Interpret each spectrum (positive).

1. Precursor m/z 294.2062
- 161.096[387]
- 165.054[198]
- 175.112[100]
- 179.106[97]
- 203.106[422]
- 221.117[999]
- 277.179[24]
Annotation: Composition C17H28NO3+; not identified further. Observed at 10.3 min.

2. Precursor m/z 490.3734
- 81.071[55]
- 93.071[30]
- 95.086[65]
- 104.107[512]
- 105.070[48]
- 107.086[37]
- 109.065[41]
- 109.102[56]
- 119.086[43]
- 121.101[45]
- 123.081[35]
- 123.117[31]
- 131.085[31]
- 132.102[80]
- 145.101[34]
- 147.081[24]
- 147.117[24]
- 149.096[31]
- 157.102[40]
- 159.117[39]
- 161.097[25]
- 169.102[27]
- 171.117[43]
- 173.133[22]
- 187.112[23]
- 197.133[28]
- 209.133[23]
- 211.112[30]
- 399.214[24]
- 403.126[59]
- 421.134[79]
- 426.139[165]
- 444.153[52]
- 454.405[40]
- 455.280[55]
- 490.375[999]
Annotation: Tentatively LDGCC 16:0, CCCCCCCCCCCCCCCC(=O)OCC(O)COC(OCC[N+](C)(C)C)C(=O)[O-] or a related isomer (C26H51NO7, [M+H]+). Observed at 10.3 min.
Candidates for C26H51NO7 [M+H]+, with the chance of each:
- LDGCC 16:0, CCCCCCCCCCCCCCCC(=O)OCC(O)COC(OCC[N+](C)(C)C)C(=O)[O-] (0.64)
- other (0.36)
Peaks:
- 81.071: C6H9+
- 93.071: C7H9+
- 95.086: C7H11+
- 104.107: C5H14NO+
- 105.070: C8H9+
- 107.086: C8H11+
- 109.065: C7H9O+
- 109.102: C8H13+
- 119.086: C9H11+
- 121.101: C9H13+
- 123.081: C8H11O+
- 123.117: C9H15+
- 131.085: C10H11+
- 132.102: C6H14NO2+
- 145.101: C11H13+
- 147.081: C10H11O+
- 147.117: C11H15+
- 149.096: C10H13O+
- 157.102: C12H13+
- 159.117: C12H15+
- 161.097: C11H13O+
- 169.102: C13H13+
- 171.117: C13H15+
- 173.133: C13H17+
- 187.112: C13H15O+
- 197.133: C15H17+
- 209.133: C16H17+
- 211.112: C15H15O+
- 490.375: C26H52NO7+ precursor

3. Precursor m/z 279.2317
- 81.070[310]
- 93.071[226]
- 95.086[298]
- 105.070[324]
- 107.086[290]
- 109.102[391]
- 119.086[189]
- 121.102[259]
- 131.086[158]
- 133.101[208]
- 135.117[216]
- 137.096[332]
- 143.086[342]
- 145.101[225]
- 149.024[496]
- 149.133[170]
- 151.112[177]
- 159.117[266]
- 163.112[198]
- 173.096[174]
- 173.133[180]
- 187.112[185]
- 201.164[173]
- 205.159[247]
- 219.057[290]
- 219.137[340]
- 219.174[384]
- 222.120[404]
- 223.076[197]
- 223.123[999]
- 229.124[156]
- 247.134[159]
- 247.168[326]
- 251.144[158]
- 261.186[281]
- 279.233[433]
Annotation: Composition C18H31O2+; not identified further. Observed at 10.2 min.

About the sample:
Source given for the study: environmental samples
MS platform: Q Exactive
Preparation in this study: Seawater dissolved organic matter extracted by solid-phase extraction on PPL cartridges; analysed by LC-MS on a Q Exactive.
Sample metadata: setting: California Current Ecosystem, open ocean; extract: solid-phase extraction, PPL cartridge; material: seawater dissolved organic matter
Title: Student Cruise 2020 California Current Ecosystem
Tags: DOM, Ocean, CCE
